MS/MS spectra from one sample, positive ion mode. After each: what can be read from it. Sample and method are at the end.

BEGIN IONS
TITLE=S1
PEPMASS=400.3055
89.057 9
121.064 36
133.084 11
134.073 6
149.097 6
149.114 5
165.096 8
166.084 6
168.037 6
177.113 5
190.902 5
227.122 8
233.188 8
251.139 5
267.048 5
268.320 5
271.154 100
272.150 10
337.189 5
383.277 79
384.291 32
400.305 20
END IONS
[M+NH4]+ of C22H38O5; best candidate, uncertain: Triton X-45(n=4), CC(C)(C)CC(C)(C)c1ccc(OCCOCCOCCOCCO)cc1. (p = 0.63). Eluted at 817 s.
Annotated peaks: 121.064: C8H9O+; 149.097: C10H13O+; 166.084: C9H12NO2+; 271.154: C14H23O5+; 272.150: C13H22NO5+; 383.277: C22H39O5+ (loss of NH3); 400.305: C22H42NO5+ precursor
Chance of each structure for C22H38O5 [M+NH4]+: Triton X-45(n=4), CC(C)(C)CC(C)(C)c1ccc(OCCOCCOCCOCCO)cc1 63%; CCCCCC(C)(C)c1ccc(OCCOCCOCCOCCO)cc1 3%; other 34%

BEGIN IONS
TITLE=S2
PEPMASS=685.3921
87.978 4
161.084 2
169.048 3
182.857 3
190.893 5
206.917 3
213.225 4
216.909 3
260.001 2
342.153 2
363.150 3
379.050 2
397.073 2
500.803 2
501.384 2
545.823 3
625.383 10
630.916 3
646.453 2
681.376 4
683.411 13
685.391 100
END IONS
The ion is C34H62KO11+. Another ion of the same compound would help confirm this. Eluted at 808 s.

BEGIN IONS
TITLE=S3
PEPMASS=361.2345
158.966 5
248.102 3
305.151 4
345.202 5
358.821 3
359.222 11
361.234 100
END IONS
The ion is C20H34NaO4+. Another ion of the same compound would help confirm this. Eluted at 809 s.

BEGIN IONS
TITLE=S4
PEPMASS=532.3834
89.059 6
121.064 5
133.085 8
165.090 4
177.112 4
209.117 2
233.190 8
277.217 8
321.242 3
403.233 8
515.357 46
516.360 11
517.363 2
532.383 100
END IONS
Likely CC(C)(C)CC(C)(C)c1ccc(OCCOCCOCCOCCOCCOCCOCCO)cc1 (C28H50O8, [M+NH4]+). Likely class: Benzene and substituted derivatives. (p = 0.76). Eluted at 820 s.
Annotated peaks: 121.064: C8H9O+; 209.117: C12H17O3+; 277.217: C18H29O2+ (piece *CCOCCOc1ccc(C(C)(C)CC(C)(C)C)cc1); 403.233: C20H35O8+ (piece *c1ccc(OCCOCCOCCOCCOCCOCCOCCO)cc1); 515.357: C28H51O8+ (loss of NH3); 532.383: C28H54NO8+ precursor
Chance of each structure for C28H50O8 [M+NH4]+: CC(C)(C)CC(C)(C)c1ccc(OCCOCCOCCOCCOCCOCCOCCO)cc1 76%; CCCCCC(C)(C)c1ccc(OCCOCCOCCOCCOCCOCCOCCO)cc1 4%; other 20%

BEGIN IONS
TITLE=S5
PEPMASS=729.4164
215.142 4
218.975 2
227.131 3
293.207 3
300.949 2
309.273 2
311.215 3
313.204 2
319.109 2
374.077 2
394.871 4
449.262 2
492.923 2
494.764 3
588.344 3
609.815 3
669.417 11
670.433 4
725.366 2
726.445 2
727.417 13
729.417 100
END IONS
The ion is C36H66KO12+. Another ion of the same compound would help confirm this. Eluted at 812 s.

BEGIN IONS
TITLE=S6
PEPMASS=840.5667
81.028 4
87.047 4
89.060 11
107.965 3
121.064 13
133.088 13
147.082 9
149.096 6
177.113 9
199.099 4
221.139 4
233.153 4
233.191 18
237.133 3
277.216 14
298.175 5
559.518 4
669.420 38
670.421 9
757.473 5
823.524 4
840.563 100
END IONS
The ion is C42H82NO15+. This scan alone may not settle the call. (p = 0.97). Eluted at 796 s.
Annotated peaks: 89.060: C4H9O2+; 121.064: C8H9O+; 149.096: C10H13O+; 177.113: C8H17O4+; 221.139: C10H21O5+; 233.153: C15H21O2+; 237.133: C10H21O6+; 277.216: C18H29O2+; 840.563: C42H82NO15+ precursor

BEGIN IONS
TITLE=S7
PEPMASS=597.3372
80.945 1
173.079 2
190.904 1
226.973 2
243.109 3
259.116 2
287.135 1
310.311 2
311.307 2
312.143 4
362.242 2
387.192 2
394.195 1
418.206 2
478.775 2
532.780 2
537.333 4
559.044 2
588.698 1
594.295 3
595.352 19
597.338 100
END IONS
The ion is C30H54KO9+. Another ion of the same compound would help confirm this. Eluted at 814 s.

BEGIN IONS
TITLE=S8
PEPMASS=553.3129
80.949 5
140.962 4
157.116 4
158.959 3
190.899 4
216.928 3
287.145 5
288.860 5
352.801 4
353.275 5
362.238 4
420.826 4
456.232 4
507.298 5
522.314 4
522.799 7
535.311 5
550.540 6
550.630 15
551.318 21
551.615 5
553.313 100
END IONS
The ion is C28H50KO8+. Another ion of the same compound would help confirm this. Eluted at 825 s.

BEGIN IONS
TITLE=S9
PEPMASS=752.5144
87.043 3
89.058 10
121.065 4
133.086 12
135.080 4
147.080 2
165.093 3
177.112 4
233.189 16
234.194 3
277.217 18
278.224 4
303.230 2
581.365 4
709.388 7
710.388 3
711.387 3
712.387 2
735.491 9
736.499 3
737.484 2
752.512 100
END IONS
Tentatively CC(C)(C)CC(C)(C)c1ccc(OCCOCCOCCOCCOCCOCCOCCOCCOCCOCCOCCOCCO)cc1 or a related isomer (C38H70O13, [M+NH4]+). (p = 0.52). Eluted at 822 s.
Annotated peaks: 87.043: C4H7O2+; 89.058: C4H9O2+; 121.065: C8H9O+; 133.086: C6H13O3+; 135.080: C9H11O+; 147.080: C10H11O+; 177.112: C8H17O4+; 277.217: C18H29O2+; 303.230: C20H31O2+; 735.491: C38H71O13+ (loss of NH3); 752.512: C38H74NO13+ precursor
Chance of each structure for C38H70O13 [M+NH4]+: CC(C)(C)CC(C)(C)c1ccc(OCCOCCOCCOCCOCCOCCOCCOCCOCCOCCOCCOCCO)cc1 46%; CCCCCCCCc1ccc(OCCOCCOCCOCCOCCOCCOCCOCCOCCOCCOCCOCCO)cc1 12%; other 42%

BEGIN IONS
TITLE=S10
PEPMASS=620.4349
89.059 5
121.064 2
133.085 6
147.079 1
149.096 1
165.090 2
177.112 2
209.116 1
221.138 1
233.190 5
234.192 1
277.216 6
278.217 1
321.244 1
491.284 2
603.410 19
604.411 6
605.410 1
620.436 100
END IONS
[M+NH4]+ of C32H58O10; best candidate, uncertain: Igepal CA, CC(C)(C)CC(C)(C)c1ccc(OCCOCCOCCOCCOCCOCCOCCOCCOCCO)cc1. Likely class: Benzene and substituted derivatives. (p = 0.60). Eluted at 798 s.
Annotated peaks: 89.059: C4H9O2+; 121.064: C8H9O+; 133.085: C6H13O3+; 147.079: C10H11O+; 149.096: C10H13O+; 177.112: C8H17O4+; 209.116: C12H17O3+; 221.138: C10H21O5+; 277.216: C18H29O2+; 491.284: C24H43O10+; 603.410: C32H59O10+ (loss of NH3); 620.436: C32H62NO10+ precursor
Chance of each structure for C32H58O10 [M+NH4]+: Igepal CA, CC(C)(C)CC(C)(C)c1ccc(OCCOCCOCCOCCOCCOCCOCCOCCOCCO)cc1 60%; CCCCCCCCc1ccc(OCCOCCOCCOCCOCCOCCOCCOCCOCCO)cc1 13%; other 27%

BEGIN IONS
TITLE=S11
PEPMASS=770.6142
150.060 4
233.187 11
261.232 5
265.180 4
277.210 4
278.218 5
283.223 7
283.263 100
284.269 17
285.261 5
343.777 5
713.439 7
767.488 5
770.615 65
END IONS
Tentative composition C44H84NO9+. (p = 0.62). Eluted at 819 s.
Annotated peaks: 265.180: C16H25O3+; 283.263: C18H35O2+; 770.615: C44H84NO9+ precursor

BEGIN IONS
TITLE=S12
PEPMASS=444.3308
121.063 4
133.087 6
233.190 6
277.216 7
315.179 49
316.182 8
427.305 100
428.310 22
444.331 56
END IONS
Likely CC(C)(C)CC(C)(C)c1ccc(OCCOCCOCCOCCOCCO)cc1 (C24H42O6, [M+NH4]+). (p = 0.75). Eluted at 797 s.
Annotated peaks: 121.063: C8H9O+; 315.179: C16H27O6+ (piece *c1ccc(OCCOCCOCCOCCOCCO)cc1); 427.305: C24H43O6+ (loss of NH3); 444.331: C24H46NO6+ precursor
Chance of each structure for C24H42O6 [M+NH4]+: CC(C)(C)CC(C)(C)c1ccc(OCCOCCOCCOCCOCCO)cc1 75%; CCCCCC(C)(C)c1ccc(OCCOCCOCCOCCOCCO)cc1 5%; other 20%

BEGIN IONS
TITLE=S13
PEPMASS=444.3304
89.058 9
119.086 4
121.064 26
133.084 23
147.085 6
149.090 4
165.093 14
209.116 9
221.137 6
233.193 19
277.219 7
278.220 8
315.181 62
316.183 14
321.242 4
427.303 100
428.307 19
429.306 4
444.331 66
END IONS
Tentatively CC(C)(C)CC(C)(C)c1ccc(OCCOCCOCCOCCOCCO)cc1 or a related isomer (C24H42O6, [M+NH4]+). Likely class: Benzene and substituted derivatives. (p = 0.52). Eluted at 827 s.
Annotated peaks: 119.086: C9H11+; 121.064: C8H9O+; 209.116: C12H17O3+; 315.181: C16H27O6+; 427.303: C24H43O6+ (loss of NH3); 444.331: C24H46NO6+ precursor
Chance of each structure for C24H42O6 [M+NH4]+: CC(C)(C)CC(C)(C)c1ccc(OCCOCCOCCOCCOCCO)cc1 44%; other 56%

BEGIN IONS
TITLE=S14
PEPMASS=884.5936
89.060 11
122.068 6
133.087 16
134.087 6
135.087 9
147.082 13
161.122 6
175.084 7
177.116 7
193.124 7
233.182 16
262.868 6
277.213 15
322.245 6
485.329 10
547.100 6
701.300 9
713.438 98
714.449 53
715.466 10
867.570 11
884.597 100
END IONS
Losses from the precursor: NH3 to 867.570. By mass alone: 89.060 C4H9O2+. Formula: undetermined. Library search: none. Eluted at 800 s.

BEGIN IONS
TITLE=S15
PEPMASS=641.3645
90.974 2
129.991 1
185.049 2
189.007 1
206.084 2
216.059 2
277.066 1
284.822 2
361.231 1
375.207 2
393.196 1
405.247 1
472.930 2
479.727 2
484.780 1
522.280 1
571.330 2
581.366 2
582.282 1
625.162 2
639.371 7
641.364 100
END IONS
The ion is C32H58KO10+. Another ion of the same compound would help confirm this. Eluted at 813 s.

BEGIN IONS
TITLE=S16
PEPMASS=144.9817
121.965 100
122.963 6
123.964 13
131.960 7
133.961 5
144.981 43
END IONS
Reads as inorganic or metal-containing ion. (p = 0.80). Eluted at 803 s.

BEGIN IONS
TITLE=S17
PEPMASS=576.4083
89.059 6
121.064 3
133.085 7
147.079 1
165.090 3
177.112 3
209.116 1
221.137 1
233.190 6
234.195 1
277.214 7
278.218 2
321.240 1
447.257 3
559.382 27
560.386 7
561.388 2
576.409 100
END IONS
Likely Anapoe-X-114, CC(C)(C)CC(C)(C)c1ccc(OCCOCCOCCOCCOCCOCCOCCOCCO)cc1 (C30H54O9, [M+NH4]+). Likely class: Benzene and substituted derivatives. (p = 0.75). Eluted at 805 s.
Annotated peaks: 89.059: C4H9O2+ (piece *CCOCCO); 121.064: C8H9O+; 133.085: C6H13O3+ (piece *CCOCCOCCO); 147.079: C10H11O+; 177.112: C8H17O4+ (piece *CCOCCOCCOCCO); 209.116: C12H17O3+; 221.137: C10H21O5+ (piece *CCOCCOCCOCCOCCO); 277.214: C18H29O2+ (piece *CCOCCOc1ccc(C(C)(C)CC(C)(C)C)cc1); 447.257: C22H39O9+ (piece *c1ccc(OCCOCCOCCOCCOCCOCCOCCOCCO)cc1); 559.382: C30H55O9+ (loss of NH3); 576.409: C30H58NO9+ precursor
Chance of each structure for C30H54O9 [M+NH4]+: Anapoe-X-114, CC(C)(C)CC(C)(C)c1ccc(OCCOCCOCCOCCOCCOCCOCCOCCO)cc1 75%; CCCCCCCCc1ccc(OCCOCCOCCOCCOCCOCCOCCOCCO)cc1 4%; other 21%

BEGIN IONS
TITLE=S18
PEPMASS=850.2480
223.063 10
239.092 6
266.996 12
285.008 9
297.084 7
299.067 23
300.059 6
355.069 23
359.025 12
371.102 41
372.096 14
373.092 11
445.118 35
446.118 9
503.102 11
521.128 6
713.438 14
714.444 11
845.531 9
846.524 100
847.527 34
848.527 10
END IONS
Reads as siloxane background ion. This scan alone may not settle the call. (p = 0.93). Eluted at 803 s.

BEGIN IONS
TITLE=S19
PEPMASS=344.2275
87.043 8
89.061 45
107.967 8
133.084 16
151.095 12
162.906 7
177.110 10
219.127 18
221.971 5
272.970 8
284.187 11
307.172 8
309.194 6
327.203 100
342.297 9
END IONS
The ion is C14H34NO8+. This scan alone may not settle the call. Eluted at 801 s.

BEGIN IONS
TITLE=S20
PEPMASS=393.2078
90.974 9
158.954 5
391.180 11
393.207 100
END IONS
Tentative composition C16H34NaO9+. Another ion of the same compound would help confirm this. Eluted at 800 s.

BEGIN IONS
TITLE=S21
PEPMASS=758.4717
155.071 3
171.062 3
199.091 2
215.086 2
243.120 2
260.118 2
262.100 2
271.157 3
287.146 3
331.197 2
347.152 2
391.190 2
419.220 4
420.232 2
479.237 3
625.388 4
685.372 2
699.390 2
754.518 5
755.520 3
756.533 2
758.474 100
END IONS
Tentative composition C32H72NO18+. Another ion of the same compound would help confirm this. Eluted at 798 s.

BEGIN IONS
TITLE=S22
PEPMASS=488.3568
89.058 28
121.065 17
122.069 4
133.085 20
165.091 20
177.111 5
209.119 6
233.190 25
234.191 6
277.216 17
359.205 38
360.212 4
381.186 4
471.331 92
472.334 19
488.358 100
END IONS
Likely CC(C)(C)CC(C)(C)c1ccc(OCCOCCOCCOCCOCCOCCO)cc1 (C26H46O7, [M+NH4]+). Likely class: Benzene and substituted derivatives. (p = 0.76). Eluted at 820 s.
Annotated peaks: 121.065: C8H9O+; 359.205: C18H31O7+ (piece *c1ccc(OCCOCCOCCOCCOCCOCCO)cc1); 471.331: C26H47O7+ (loss of NH3); 488.358: C26H50NO7+ precursor
Chance of each structure for C26H46O7 [M+NH4]+: CC(C)(C)CC(C)(C)c1ccc(OCCOCCOCCOCCOCCOCCO)cc1 76%; other 24%

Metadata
Sample origin: Citrus sinensis
Instrument: maXis 4G
This injection: material: leaf; extract: ethanol (100%)
Dataset: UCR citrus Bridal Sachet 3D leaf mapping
